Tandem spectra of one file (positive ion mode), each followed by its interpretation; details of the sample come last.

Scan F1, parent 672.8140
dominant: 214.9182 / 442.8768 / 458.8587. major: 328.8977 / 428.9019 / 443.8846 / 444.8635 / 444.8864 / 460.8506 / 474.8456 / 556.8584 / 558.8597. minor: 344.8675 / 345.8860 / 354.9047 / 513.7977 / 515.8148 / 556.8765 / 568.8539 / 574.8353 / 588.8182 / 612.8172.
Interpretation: Reads as inorganic or metal-containing ion. (p = 0.65). Eluted at 23 s.

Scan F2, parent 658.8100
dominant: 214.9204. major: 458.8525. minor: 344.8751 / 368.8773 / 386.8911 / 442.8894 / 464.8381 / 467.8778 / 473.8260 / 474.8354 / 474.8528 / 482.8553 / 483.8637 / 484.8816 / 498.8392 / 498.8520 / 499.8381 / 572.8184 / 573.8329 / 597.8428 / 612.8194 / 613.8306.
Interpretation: Reads as inorganic or metal-containing ion. (p = 0.65). Eluted at 23 s.

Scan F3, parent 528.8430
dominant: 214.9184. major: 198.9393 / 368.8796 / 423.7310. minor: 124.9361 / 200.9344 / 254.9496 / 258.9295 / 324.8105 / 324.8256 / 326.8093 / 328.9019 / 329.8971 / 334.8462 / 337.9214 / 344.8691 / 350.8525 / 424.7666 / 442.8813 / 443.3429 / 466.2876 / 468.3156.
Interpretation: Reads as inorganic or metal-containing ion. (p = 0.65). Eluted at 24 s.

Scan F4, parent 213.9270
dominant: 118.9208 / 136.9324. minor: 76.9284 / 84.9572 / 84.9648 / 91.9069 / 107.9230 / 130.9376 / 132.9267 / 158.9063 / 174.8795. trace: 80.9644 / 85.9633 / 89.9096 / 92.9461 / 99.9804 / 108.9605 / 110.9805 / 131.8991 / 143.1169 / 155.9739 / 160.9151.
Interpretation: Reads as inorganic or metal-containing ion. (p = 0.65). Eluted at 25 s.

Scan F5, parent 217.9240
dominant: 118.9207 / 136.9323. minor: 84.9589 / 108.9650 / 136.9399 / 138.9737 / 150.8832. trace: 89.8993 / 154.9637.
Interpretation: Reads as inorganic or metal-containing ion. (p = 0.65). Eluted at 25 s.

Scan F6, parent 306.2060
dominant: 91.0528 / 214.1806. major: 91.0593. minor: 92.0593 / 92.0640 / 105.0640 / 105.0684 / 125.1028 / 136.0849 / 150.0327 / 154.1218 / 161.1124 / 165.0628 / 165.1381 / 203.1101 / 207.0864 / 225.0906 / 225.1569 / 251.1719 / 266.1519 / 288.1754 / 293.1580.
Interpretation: Tentative composition C18H28NO3+. Another ion of the same compound would help confirm this. (p = 0.50). Eluted at 306 s.
Peak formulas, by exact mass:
  m/z 91.0528 C7H7+
  m/z 105.0684 C8H9+
  m/z 154.1218 C9H16NO+
  m/z 214.1806 C12H24NO2+ (loss of C6H4O)

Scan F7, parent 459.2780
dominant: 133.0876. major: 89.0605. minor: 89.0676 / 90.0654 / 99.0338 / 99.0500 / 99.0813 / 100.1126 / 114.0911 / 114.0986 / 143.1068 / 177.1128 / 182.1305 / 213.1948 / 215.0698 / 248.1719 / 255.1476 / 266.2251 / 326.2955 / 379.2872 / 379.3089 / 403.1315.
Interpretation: Tentative composition C20H43O11+. Some main peaks are unassigned, so the spectrum may be mixed. Eluted at 355 s.

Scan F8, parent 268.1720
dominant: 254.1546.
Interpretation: Tentative composition C18H22NO+. (p = 0.52). Eluted at 379 s.
Peak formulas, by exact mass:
  m/z 254.1546 C17H20NO+ (loss of CH2)

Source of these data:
Source given for the study: cover crops
Preparation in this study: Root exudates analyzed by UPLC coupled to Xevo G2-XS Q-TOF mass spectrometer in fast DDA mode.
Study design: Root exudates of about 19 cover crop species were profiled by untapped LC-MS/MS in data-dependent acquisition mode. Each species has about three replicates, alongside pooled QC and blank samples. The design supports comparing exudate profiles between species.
Material: root exudate
Data set: CoverCrop RootExudates LCMS/MS DDA
